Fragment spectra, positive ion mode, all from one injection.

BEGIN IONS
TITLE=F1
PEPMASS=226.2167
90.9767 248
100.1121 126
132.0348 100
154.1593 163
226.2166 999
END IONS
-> Best ion formula, uncertain: C14H28NO+. This scan alone may not settle the call. Eluted at 29.8 min. CE 21.

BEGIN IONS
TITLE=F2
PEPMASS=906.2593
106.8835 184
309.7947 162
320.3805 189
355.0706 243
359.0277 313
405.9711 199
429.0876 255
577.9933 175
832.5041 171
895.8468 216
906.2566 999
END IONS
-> Likely siloxane background ion. This scan alone may not settle the call. (p = 0.93). Eluted at 29.7 min. CE 21.

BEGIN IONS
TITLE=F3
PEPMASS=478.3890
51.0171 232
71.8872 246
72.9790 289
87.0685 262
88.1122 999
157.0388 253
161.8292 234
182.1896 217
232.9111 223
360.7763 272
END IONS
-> Best ion formula, uncertain: C29H52NO4+. Some main peaks are unassigned, so the spectrum may be mixed. Eluted at 29.8 min. CE 21.

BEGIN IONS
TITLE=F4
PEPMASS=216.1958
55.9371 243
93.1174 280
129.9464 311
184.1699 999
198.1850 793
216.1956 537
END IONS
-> C12H26NO2+; most likely C12H25NO2 as [M+H]+. No structure assigned. (p = 0.78). Eluted at 29.8 min. CE 21.
Peak assignments: m/z 184.1699 C11H22NO+ loss of CH4O; m/z 198.1850 C12H24NO+ loss of H2O; m/z 216.1956 precursor
Possible structures for C12H25NO2 [M+H]+ (probability): 0.11 butoctamide, CCCCC(CC)CNC(=O)CC(C)O; 0.89 none of these

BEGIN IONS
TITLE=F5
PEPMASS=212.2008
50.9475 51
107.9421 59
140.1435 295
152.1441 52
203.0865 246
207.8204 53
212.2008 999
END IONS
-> Best ion formula, uncertain: C13H26NO+. Eluted at 29.8 min. CE 21.

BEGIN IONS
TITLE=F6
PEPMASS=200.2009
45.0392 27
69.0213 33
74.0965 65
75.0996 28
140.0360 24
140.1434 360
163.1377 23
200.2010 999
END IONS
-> C12H26NO+; most likely C12H25NO as [M+H]+. No structure assigned. (p = 0.80). Eluted at 29.8 min. CE 21.
Peak assignments: m/z 74.0965 C4H12N+; m/z 140.1434 C9H18N+ loss of C3H8O; m/z 200.2010 precursor

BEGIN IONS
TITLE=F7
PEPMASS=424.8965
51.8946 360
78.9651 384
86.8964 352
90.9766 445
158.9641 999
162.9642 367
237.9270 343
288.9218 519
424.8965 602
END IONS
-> Likely inorganic or metal-containing ion. (p = 0.65). Eluted at 29.8 min. CE 21.

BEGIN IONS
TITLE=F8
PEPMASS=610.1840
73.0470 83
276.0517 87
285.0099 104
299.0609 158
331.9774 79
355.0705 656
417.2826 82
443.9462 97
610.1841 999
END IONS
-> Likely siloxane background ion. This scan alone may not settle the call. (p = 0.93). Eluted at 29.8 min. CE 21.

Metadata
Sample origin: Homo sapiens; human cytomegalovirus
MS platform: Thermo Orbitrap Exploris 240
Study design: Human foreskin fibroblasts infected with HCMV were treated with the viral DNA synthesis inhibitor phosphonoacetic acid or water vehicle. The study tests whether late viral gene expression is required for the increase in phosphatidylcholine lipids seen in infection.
Material: cultured primary fibroblast cells
Strain: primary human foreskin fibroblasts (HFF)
Treatment: HCMV infection with vehicle (water)
Method: positive mode, reversed phase C18
Time: 72 hours post infection
Title: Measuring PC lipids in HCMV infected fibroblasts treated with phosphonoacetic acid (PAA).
